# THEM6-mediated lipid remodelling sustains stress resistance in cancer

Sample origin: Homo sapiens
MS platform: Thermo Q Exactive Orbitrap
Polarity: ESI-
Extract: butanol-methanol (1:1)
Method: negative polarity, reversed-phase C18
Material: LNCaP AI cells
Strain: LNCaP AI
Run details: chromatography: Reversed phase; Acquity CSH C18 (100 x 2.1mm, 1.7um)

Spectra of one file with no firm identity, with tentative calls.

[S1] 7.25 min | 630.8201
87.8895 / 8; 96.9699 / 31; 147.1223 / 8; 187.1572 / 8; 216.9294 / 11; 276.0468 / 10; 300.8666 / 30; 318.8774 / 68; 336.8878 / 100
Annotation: Reads as inorganic or metal-containing ion. Confidence 0.80.

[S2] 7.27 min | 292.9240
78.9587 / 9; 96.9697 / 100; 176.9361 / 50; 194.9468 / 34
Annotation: Reads as inorganic or metal-containing ion. Confidence 0.80.

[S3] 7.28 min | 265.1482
61.9309 / 1; 71.9030 / 1; 96.9601 / 30 <HO4S- (C12H24 lost)>; 144.8685 / 1; 265.1480 / 100 <C12H25O4S- (precursor)>
Annotation: Tentative composition C12H25O4S-. Confidence 0.55.
Structure candidates for C12H26O4S [M-H]-, most likely first: Dodecyl sulfate, CCCCCCCCCCCCOS(=O)(=O)O 30%; other 70%

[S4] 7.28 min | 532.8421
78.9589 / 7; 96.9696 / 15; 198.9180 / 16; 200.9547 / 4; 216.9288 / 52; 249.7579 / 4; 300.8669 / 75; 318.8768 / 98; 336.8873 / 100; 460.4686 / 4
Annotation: Reads as inorganic or metal-containing ion. Confidence 0.80.

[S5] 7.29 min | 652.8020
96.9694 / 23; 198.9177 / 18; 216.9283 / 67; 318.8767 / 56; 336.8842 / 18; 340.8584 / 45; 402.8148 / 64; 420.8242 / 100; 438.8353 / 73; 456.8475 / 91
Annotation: Reads as inorganic or metal-containing ion. Confidence 0.80.

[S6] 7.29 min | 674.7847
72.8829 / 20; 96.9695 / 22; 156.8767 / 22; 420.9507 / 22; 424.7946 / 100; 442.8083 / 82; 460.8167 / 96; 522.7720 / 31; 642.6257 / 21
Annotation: Reads as inorganic or metal-containing ion. Confidence 0.80.

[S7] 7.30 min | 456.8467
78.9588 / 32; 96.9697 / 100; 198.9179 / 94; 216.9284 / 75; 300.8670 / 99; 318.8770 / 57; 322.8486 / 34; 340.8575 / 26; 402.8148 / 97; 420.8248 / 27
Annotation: Reads as inorganic or metal-containing ion. Confidence 0.80.

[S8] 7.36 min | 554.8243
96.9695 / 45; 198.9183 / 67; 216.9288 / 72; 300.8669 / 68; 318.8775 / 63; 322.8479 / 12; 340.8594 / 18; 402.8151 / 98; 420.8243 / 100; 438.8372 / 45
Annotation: Reads as inorganic or metal-containing ion. Confidence 0.80.

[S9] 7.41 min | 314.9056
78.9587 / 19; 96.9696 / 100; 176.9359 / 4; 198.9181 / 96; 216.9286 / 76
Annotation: Reads as inorganic or metal-containing ion. Confidence 0.80.

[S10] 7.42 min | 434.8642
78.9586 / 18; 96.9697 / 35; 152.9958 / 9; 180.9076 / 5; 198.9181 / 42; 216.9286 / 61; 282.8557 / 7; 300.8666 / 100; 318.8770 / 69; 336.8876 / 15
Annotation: Reads as inorganic or metal-containing ion. Confidence 0.80.

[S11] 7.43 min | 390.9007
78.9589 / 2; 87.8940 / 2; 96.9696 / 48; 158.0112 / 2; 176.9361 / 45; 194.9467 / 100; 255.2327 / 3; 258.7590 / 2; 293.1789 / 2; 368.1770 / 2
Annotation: Reads as inorganic or metal-containing ion. Confidence 0.80.

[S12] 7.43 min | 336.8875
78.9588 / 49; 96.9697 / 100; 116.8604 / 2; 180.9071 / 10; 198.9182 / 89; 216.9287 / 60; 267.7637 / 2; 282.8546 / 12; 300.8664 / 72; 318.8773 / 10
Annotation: Reads as inorganic or metal-containing ion. Confidence 0.80.

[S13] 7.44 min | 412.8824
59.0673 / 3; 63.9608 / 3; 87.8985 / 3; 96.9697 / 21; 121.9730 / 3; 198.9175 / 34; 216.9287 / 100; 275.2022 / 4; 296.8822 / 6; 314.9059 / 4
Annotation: Reads as inorganic or metal-containing ion. Confidence 0.80.

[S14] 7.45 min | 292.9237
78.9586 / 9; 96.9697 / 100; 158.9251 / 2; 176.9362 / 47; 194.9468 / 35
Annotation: Reads as inorganic or metal-containing ion. Confidence 0.80.

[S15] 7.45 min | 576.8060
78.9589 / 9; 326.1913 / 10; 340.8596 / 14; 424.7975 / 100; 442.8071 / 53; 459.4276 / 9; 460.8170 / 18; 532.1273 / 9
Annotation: Reads as inorganic or metal-containing ion. Confidence 0.80.

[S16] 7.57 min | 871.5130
68.9569 / 3; 87.9705 / 4; 96.9600 / 18; 116.0500 / 4; 200.2023 / 3; 281.2491 / 100 <C18H33O2->; 542.1425 / 4; 773.5381 / 29 <C43H78ClO9- (H3PO4 lost)>
Annotation: Likely the lipid PI 34:1 (C43H81O13P, [M+Cl]-). This ion alone may not settle the call. Confidence 0.90.

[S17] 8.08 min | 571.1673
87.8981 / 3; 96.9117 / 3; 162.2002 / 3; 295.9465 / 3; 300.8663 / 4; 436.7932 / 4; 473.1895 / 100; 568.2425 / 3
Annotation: Neutral losses: H3PO4 to 473.1895. Candidate ion formulas, none certain: C18H36O18P- (45% of fragment height).

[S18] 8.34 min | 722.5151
86.0495 / 15; 107.8631 / 15; 277.2173 / 100 <C18H29O2->; 280.2010 / 14; 303.2336 / 82 <C20H31O2->; 304.7904 / 15; 305.2498 / 55 <C20H33O2->; 324.3216 / 15; 346.2269 / 14; 459.8262 / 14
Annotation: Tentatively the lipid PE 36:3 (C41H76NO8P, [M-H-H2O]-). This ion alone may not settle the call. Confidence 0.56.

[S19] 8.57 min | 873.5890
78.9586 / 8 <O3P->; 241.0120 / 28 <C6H10O8P->; 329.2474 / 22 <C22H33O2->; 330.2519 / 19; 333.2802 / 100 <C22H37O2->; 377.2465 / 64 <C19H38O5P->; 463.2948 / 5; 539.2999 / 14 <C25H48O10P->; 775.5538 / 16 <C42H80O10P- (C5H6O2 lost)>; 873.5909 / 98 <C47H86O12P- (precursor)>
Annotation: Tentatively the lipid PI O-38:3 (C47H87O12P, [M-H]-). Confidence 0.58.

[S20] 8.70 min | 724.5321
163.1690 / 3; 184.9826 / 3; 279.2332 / 100 <C18H31O2->; 281.2493 / 26 <C18H33O2->; 329.3406 / 3; 329.6681 / 3; 410.9234 / 3; 456.5269 / 3; 664.1680 / 4; 724.5316 / 11 <C41H75NO7P- (precursor)>
Annotation: Likely formula C41H76NO7P ([M-H]-, ion C41H75NO7P-). Class: Glycerophospholipids. Confidence 0.81.

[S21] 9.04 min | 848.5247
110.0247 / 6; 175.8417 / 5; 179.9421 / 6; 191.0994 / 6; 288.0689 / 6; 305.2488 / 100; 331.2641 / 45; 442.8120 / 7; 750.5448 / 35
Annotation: Neutral losses: H3PO4 to 750.5448.

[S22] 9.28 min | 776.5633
181.9253 / 12; 205.8887 / 11; 253.8851 / 11; 331.2649 / 100 <C22H35O2->; 394.2919 / 11; 439.1454 / 13; 444.8087 / 12; 657.0199 / 11; 657.2048 / 13; 776.5590 / 14 <C45H79NO7P- (precursor)>
Annotation: Likely the lipid PE O-40:6 (C45H80NO7P, [M-H]-). Confidence 0.76.

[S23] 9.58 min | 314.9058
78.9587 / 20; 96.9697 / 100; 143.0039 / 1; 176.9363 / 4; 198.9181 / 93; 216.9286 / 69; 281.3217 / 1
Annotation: Reads as inorganic or metal-containing ion. Confidence 0.80.

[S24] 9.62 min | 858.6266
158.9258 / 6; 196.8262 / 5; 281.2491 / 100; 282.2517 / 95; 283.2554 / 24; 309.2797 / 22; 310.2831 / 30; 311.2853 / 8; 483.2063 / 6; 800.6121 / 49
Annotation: Likely formula C46H88NO8P ([M+HCOO]-, ion C47H89NO10P-).

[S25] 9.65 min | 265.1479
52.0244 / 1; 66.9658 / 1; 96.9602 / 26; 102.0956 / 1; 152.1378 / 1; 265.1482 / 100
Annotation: Candidate ion formulas, none certain: C12H25O4S- (58% of fragment height).

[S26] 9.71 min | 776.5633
84.0109 / 10; 111.8677 / 10; 220.2117 / 11; 285.2597 / 22 <C21H33->; 304.1235 / 14 <C17H21O3P-•>; 329.2495 / 100 <C22H33O2->; 462.3065 / 11; 464.3183 / 22; 479.5518 / 13; 519.7015 / 12
Annotation: Tentatively the lipid PE 40:4 (C45H82NO8P, [M-H-H2O]-). This ion alone may not settle the call. Confidence 0.55.

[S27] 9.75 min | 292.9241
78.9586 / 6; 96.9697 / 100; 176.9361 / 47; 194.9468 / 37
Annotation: Reads as inorganic or metal-containing ion. Confidence 0.80.

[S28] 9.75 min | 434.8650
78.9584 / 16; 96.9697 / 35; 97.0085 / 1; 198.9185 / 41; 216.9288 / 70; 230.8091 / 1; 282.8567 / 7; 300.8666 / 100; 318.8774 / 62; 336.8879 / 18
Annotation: Reads as inorganic or metal-containing ion. Confidence 0.80.

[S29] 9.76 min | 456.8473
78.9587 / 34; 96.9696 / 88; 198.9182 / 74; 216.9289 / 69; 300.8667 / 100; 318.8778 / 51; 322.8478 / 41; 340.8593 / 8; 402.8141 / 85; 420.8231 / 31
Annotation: Reads as inorganic or metal-containing ion. Confidence 0.80.

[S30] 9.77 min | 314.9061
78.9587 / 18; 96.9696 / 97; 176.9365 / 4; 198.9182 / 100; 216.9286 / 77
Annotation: Reads as inorganic or metal-containing ion. Confidence 0.80.

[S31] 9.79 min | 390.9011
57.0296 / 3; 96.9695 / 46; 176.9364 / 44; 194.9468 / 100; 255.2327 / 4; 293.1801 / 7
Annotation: Reads as inorganic or metal-containing ion. Confidence 0.80.

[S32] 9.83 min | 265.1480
59.0215 / 1; 96.9602 / 28 <HO4S- (C12H24 lost)>; 163.8257 / 1; 208.0554 / 1; 230.7372 / 1; 235.9090 / 1; 261.1778 / 1; 265.1480 / 100 <C12H25O4S- (precursor)>
Annotation: Likely formula C12H26O4S ([M-H]-, ion C12H25O4S-). A better scan would help confirm this. Confidence 0.83.
Structure candidates for C12H26O4S [M-H]-, most likely first: Dodecyl sulfate, CCCCCCCCCCCCOS(=O)(=O)O 26%; dodecan-5-yl hydrogen sulfate, CCCCCCCC(CCCC)OS(=O)(=O)O 3%; other 71%

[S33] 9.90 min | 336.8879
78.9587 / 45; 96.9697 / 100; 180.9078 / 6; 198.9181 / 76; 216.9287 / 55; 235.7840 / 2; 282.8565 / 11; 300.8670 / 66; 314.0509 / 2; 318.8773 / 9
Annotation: Reads as inorganic or metal-containing ion. Confidence 0.80.

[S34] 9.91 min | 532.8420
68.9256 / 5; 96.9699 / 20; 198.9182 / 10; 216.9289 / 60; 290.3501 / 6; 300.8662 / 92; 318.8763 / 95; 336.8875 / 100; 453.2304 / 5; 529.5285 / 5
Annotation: Reads as inorganic or metal-containing ion. Confidence 0.80.
